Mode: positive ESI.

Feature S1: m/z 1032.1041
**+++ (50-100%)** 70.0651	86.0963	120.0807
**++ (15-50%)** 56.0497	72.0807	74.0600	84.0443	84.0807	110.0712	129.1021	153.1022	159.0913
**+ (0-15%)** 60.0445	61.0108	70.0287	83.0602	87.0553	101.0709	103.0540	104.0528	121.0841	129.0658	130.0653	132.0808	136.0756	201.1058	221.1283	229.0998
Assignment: Small ions: 159.0913 C10H11N2+, 153.1022 C8H13N2O+, 136.0756 C8H10NO+, 132.0808 C9H10N+, 130.0653 C9H8N+, 129.1021 C6H13N2O+, 129.0658 C5H9N2O2+, 120.0807 C8H10N+, 110.0712 C5H8N3+, 103.0540 C8H7+, 101.0709 C4H9N2O+, 87.0553 C3H7N2O+, 86.0963 C5H12N+, 84.0807 C5H10N+, 84.0443 C4H6NO+, 83.0602 C4H7N2+, 74.0600 C3H8NO+, 72.0807 C4H10N+, 70.0651 C4H8N+, 70.0287 C3H4NO+, 56.0497 C3H6N+. It comes off at 301 s.

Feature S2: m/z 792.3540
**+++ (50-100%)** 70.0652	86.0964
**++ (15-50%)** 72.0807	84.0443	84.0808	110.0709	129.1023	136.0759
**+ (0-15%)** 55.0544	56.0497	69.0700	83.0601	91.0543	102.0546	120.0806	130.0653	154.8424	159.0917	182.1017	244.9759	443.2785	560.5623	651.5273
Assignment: Small ions: 159.0917 C10H11N2+, 136.0759 C8H10NO+, 130.0653 C9H8N+, 129.1023 C6H13N2O+, 120.0806 C8H10N+, 110.0709 C5H8N3+, 102.0546 C4H8NO2+, 91.0543 C7H7+, 86.0964 C5H12N+, 84.0808 C5H10N+, 84.0443 C4H6NO+, 83.0601 C4H7N2+, 72.0807 C4H10N+, 70.0652 C4H8N+, 69.0700 C5H9+, 56.0497 C3H6N+, 55.0544 C4H7+. It comes off at 301 s.

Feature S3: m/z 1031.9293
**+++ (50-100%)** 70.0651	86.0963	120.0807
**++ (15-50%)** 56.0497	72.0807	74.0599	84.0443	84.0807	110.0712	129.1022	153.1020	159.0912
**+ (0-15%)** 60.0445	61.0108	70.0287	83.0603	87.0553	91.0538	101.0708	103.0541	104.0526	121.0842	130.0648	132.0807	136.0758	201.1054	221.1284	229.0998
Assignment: Small ions: 159.0912 C10H11N2+, 153.1020 C8H13N2O+, 136.0758 C8H10NO+, 132.0807 C9H10N+, 130.0648 C9H8N+, 129.1022 C6H13N2O+, 120.0807 C8H10N+, 110.0712 C5H8N3+, 103.0541 C8H7+, 101.0708 C4H9N2O+, 91.0538 C7H7+, 87.0553 C3H7N2O+, 86.0963 C5H12N+, 84.0807 C5H10N+, 84.0443 C4H6NO+, 83.0603 C4H7N2+, 74.0599 C3H8NO+, 72.0807 C4H10N+, 70.0651 C4H8N+, 70.0287 C3H4NO+, 60.0445 C2H6NO+, 56.0497 C3H6N+. It comes off at 300 s.

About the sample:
Source: Mus musculus
Instrument: Q Exactive
Study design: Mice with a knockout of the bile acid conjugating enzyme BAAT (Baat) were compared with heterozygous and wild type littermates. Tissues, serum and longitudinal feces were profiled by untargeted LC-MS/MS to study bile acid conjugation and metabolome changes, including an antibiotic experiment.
Sample: material: kidney; genotype: wild type; extract: 70% methanol
Data set: BAAT knockout mouse metabolome
